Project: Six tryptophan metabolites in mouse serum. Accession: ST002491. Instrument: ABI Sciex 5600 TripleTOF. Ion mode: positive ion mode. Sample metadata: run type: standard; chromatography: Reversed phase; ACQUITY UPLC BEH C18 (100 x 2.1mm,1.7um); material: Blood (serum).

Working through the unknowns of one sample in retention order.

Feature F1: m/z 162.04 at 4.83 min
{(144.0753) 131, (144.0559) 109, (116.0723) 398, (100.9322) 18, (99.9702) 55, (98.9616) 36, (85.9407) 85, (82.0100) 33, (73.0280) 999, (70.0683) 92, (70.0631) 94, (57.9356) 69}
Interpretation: No formula scored well. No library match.

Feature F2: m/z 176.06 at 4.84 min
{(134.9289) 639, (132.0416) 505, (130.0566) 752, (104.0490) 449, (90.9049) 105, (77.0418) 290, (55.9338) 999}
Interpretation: Likely inorganic or metal-containing ion. This scan alone may not settle the call. Confidence 0.78.

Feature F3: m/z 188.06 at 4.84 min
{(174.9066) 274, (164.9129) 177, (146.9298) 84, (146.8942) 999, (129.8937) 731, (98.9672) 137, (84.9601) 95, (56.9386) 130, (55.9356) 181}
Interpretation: Likely inorganic or metal-containing ion. Confidence 0.80.

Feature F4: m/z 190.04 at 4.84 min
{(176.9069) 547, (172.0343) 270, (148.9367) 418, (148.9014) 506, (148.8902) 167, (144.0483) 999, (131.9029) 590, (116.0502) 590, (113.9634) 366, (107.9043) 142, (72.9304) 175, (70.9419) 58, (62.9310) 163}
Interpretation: Likely inorganic or metal-containing ion. This scan alone may not settle the call. Confidence 0.78.

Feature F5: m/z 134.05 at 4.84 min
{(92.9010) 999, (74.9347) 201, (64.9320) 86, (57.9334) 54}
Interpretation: Likely inorganic or metal-containing ion. This scan alone may not settle the call. Confidence 0.78.

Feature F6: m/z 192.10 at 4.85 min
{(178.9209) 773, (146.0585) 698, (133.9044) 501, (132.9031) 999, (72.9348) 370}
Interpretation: Likely inorganic or metal-containing ion. This scan alone may not settle the call. Confidence 0.78.

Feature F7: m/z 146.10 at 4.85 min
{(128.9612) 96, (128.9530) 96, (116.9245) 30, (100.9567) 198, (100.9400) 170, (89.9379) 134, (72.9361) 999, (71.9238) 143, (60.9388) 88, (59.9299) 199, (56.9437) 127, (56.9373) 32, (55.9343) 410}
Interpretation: Likely inorganic or metal-containing ion. Confidence 0.80.

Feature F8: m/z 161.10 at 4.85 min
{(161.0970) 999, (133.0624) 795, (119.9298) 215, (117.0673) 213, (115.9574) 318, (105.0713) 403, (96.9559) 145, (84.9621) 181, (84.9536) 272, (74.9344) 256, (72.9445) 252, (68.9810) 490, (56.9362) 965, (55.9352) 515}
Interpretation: Likely inorganic or metal-containing ion. This scan alone may not settle the call. Confidence 0.78.

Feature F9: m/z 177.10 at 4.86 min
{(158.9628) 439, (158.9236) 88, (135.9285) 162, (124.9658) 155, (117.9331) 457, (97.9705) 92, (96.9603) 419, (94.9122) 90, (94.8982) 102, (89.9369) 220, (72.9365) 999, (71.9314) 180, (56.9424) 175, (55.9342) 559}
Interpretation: Likely inorganic or metal-containing ion. Confidence 0.80.

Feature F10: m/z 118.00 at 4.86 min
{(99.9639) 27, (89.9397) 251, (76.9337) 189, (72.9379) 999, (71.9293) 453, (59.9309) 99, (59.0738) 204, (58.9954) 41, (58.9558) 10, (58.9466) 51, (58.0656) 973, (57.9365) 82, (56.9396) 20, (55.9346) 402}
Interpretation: Likely inorganic or metal-containing ion. Confidence 0.80.

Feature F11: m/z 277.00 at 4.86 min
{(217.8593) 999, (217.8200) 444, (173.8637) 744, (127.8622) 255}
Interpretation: Likely inorganic or metal-containing ion. This scan alone may not settle the call. Confidence 0.78.

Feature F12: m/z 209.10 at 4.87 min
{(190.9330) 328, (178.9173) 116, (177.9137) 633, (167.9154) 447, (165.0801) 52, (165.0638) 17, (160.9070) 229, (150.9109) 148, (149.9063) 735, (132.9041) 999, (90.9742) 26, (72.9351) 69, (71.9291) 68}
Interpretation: Likely inorganic or metal-containing ion. Confidence 0.80.

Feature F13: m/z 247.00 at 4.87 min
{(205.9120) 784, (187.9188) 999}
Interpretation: Likely inorganic or metal-containing ion. This scan alone may not settle the call. Confidence 0.78.

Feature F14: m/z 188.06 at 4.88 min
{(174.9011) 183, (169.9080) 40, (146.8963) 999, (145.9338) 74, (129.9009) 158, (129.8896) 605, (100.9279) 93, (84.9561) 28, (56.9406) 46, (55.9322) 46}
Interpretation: Likely inorganic or metal-containing ion. Confidence 0.80.

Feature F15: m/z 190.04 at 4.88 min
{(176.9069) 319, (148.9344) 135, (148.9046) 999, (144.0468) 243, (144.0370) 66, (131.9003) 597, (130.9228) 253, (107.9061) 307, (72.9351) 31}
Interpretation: Likely inorganic or metal-containing ion. Confidence 0.80.
